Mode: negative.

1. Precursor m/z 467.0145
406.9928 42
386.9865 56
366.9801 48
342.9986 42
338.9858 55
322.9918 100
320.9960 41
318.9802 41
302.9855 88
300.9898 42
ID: Neutral losses: C2H4O2 to 406.9928. Candidate ion formulas, none certain: C19H16ClN2O6S2- 0.12. The spectrum may be mixed. tR 8.3 min. CE 35.

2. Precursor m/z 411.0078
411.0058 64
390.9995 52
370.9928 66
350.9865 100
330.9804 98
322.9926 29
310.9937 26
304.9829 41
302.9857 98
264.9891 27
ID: Neutral losses: HF to 390.9995. Candidate ion formulas, none certain: C16H11BrF3N4O- 0.17. The spectrum may be mixed. tR 8.3 min. CE 35.

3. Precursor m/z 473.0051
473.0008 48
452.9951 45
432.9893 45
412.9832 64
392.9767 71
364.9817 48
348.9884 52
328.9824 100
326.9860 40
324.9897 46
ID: Reads as metal adduct ion. (p = 0.74) The spectrum may be mixed. tR 8.4 min. CE 35.

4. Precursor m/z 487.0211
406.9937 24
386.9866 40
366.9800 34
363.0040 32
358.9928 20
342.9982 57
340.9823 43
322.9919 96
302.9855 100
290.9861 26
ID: Reads as metal adduct ion. (p = 0.50) The spectrum may be mixed. tR 8.5 min. CE 35.

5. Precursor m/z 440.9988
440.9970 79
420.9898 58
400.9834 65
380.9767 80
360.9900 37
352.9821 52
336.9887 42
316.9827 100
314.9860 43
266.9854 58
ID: Neutral losses: HF to 420.9898, C2H4O2 to 380.9767. The spectrum may be mixed. tR 8.6 min. CE 35.

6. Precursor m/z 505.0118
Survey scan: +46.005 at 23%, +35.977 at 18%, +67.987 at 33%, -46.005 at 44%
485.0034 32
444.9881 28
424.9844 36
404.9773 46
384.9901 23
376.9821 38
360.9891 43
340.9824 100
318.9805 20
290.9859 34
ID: Reads as metal adduct ion. (p = 0.64). tR 8.6 min. CE 35.

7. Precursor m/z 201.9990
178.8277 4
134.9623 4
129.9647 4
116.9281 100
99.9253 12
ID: Reads as inorganic or metal-containing ion. (p = 0.65). tR 8.6 min. CE 35.

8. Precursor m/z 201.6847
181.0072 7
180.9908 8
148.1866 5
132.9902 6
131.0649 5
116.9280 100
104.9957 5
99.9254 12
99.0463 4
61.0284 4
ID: Reads as inorganic or metal-containing ion. (p = 0.80) The spectrum may be mixed. tR 8.8 min. CE 35.

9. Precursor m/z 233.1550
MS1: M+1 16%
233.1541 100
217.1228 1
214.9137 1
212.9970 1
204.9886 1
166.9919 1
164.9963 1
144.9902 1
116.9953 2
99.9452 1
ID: The ion is C15H21O2-. tR 8.8 min. CE 35.

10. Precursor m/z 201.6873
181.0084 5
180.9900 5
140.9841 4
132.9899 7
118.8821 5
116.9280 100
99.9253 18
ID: Reads as inorganic or metal-containing ion. (p = 0.80). tR 8.9 min. CE 35.

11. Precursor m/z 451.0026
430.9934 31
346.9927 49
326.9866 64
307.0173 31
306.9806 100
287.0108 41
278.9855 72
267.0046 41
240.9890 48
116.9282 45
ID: Neutral losses: HF to 430.9934. The spectrum may be mixed. tR 9.0 min. CE 35.

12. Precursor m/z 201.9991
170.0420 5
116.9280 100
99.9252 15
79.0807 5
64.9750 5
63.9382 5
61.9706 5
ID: Reads as inorganic or metal-containing ion. (p = 0.65) The spectrum may be mixed. tR 9.0 min. CE 35.

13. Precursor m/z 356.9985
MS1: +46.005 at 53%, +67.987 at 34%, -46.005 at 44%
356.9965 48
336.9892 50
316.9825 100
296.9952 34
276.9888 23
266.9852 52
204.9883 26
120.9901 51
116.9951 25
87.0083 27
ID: Not annotated. tR 9.1 min. CE 35.

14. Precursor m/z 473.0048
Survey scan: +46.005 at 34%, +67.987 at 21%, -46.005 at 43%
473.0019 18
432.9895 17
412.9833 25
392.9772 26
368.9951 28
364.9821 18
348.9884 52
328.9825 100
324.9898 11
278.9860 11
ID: Reads as metal adduct ion. (p = 0.57). tR 9.2 min. CE 35.

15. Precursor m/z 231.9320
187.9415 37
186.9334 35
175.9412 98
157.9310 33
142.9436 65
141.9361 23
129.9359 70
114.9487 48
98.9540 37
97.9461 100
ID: Reads as inorganic or metal-containing ion. (p = 0.80). tR 9.2 min. CE 35.

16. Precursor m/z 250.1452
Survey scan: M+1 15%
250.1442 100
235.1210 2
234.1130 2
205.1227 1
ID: [M-H]- of C14H21NO3; probably 2,6-Di-tert-butyl-4-nitrophenol, CC(C)(C)c1cc([N+](=O)[O-])cc(C(C)(C)C)c1O or a near isomer. (p = 0.75). tR 9.2 min. CE 35.
Ranked candidates for C14H21NO3 [M-H]-: 2,6-Di-tert-butyl-4-nitrophenol, CC(C)(C)c1cc([N+](=O)[O-])cc(C(C)(C)C)c1O: 0.41 | 2,4-di-tert-butyl-6-nitrophenol, CC(C)(C)c1cc([N+](=O)[O-])c(O)c(C(C)(C)C)c1: 0.06 | something else: 0.53
Peak formulas, by exact mass: 205.1227 C13H17O2- | 234.1130 C13H16NO3- | 235.1210 C13H17NO3-• | 250.1442 precursor

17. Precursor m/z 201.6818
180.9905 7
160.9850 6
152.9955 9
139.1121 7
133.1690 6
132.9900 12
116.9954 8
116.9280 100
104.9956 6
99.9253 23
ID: Reads as inorganic or metal-containing ion. (p = 0.80) The spectrum may be mixed. tR 9.3 min. CE 35.

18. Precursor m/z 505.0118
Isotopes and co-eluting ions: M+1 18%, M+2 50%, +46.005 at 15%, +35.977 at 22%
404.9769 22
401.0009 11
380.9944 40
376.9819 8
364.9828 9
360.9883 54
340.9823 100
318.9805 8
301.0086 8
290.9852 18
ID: Reads as inorganic or metal-containing ion. (p = 0.80). tR 9.3 min. CE 35.

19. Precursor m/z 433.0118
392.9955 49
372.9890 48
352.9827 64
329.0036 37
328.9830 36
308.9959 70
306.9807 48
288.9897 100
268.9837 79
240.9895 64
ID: Neutral losses: C2H4O2 to 372.9890. The spectrum may be mixed. tR 9.3 min. CE 35.

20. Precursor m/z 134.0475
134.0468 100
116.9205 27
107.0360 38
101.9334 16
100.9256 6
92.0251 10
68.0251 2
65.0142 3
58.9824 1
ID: Adenine, Nc1nc[nH]c2ncnc1-2; C5H5N5, [M-H]-. No standard was run. tR 9.6 min. CE 35.

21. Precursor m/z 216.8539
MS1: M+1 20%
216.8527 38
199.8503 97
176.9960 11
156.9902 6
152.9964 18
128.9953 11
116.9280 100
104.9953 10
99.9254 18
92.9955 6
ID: Reads as inorganic or metal-containing ion. This scan alone may not settle the call. (p = 0.78). tR 9.7 min. CE 35.

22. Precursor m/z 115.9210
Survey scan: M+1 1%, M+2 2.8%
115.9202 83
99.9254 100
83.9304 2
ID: Reads as inorganic or metal-containing ion. This scan alone may not settle the call. (p = 0.78). tR 9.8 min. CE 35.

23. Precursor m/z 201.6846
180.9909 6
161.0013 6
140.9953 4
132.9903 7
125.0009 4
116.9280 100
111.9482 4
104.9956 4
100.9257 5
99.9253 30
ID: Reads as inorganic or metal-containing ion. (p = 0.80) The spectrum may be mixed. tR 9.8 min. CE 35.

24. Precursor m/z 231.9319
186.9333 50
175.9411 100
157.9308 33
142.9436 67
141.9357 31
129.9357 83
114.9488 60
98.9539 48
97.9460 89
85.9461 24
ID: Reads as inorganic or metal-containing ion. (p = 0.80). tR 9.8 min. CE 35.

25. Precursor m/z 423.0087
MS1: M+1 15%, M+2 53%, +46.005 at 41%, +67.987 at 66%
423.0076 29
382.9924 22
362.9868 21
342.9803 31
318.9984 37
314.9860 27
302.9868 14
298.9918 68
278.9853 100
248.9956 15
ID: Neutral losses: C2H4O2 to 362.9868. Candidate ion formulas, none certain: C22H12ClO5S- 0.16. tR 9.9 min. CE 35.

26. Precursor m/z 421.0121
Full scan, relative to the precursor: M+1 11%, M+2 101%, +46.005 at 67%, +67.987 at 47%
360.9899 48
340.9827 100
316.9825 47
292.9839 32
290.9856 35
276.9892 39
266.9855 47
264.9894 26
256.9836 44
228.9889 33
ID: Neutral losses: C2H4O2 to 360.9899. tR 10.0 min. CE 35.

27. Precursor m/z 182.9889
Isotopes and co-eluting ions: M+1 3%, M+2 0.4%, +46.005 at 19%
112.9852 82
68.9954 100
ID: The ion is C3HF6O2-. This scan alone may not settle the call. (p = 0.95). tR 10.0 min. CE 35.
Peak formulas, by exact mass: 68.9954 CF3- | 112.9852 C2F3O2-

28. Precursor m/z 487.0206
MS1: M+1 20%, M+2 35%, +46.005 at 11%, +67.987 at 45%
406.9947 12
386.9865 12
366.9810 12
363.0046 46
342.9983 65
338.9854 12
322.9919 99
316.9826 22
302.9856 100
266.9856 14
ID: Reads as metal adduct ion. (p = 0.50). tR 10.1 min. CE 35.

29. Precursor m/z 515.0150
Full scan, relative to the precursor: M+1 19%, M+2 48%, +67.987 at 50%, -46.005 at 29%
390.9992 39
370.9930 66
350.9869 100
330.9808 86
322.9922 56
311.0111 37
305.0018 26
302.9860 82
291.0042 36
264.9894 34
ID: Reads as metal adduct ion. (p = 0.76). tR 10.2 min. CE 35.

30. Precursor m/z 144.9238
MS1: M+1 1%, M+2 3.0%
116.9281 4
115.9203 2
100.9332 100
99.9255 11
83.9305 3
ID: Reads as inorganic or metal-containing ion. (p = 0.80). tR 10.2 min. CE 35.

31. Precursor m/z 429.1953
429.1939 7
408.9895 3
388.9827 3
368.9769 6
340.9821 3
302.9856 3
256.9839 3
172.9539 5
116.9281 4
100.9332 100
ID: Probably not a sample metabolite as such: copper adduct ion, CuC18H39N2O3Cl-. (p = 0.56) The spectrum may be mixed. tR 10.2 min. CE 35.

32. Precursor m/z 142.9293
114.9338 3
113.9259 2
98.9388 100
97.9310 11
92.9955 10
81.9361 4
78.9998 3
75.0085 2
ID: Reads as inorganic or metal-containing ion. (p = 0.80). tR 10.3 min. CE 35.

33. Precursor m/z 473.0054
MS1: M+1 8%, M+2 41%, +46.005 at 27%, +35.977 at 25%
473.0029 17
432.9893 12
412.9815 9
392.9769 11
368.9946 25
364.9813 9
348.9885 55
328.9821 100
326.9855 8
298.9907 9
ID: Reads as metal adduct ion. (p = 0.57). tR 10.3 min. CE 35.

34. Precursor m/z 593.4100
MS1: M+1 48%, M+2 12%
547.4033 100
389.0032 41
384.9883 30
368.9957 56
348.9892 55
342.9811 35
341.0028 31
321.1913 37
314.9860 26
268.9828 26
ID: Neutral losses: CH2O2 to 547.4033. tR 10.4 min. CE 35.

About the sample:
Organism: Homo sapiens
Instrument: Thermo Orbitrap Fusion Lumos Tribrid
Material: pre-infusion CD19 CAR-T cells
Method: reversed-phase negative mode
Clinical group: leukemia
Sample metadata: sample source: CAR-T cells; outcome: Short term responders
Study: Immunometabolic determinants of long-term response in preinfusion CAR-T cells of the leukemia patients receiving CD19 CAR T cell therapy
